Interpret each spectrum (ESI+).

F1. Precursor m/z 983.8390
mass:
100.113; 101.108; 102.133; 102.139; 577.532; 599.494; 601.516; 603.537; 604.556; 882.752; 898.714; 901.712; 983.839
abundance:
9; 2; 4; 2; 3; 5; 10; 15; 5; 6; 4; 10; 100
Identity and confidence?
The ion is C61H116KO6+. This ion alone may not settle the call. RT 693 s.

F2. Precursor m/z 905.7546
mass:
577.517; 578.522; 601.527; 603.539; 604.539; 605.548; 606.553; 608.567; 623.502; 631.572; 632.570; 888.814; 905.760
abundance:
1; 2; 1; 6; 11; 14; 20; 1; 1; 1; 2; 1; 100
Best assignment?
Ion formula probably C59H101O6+. This ion alone may not settle the call. RT 704 s.

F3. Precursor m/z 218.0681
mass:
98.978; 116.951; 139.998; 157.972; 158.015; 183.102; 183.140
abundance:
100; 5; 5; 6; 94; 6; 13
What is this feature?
Likely calcium adduct ion: CaC5H17NO4Na+. (p = 0.55). RT 713 s.

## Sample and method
Method: positive ion mode
Run type: pooled QC
Study: Metabolomics Workbench ST000675 - GNPS - Effects of rosiglitazone treatment on lipid composition
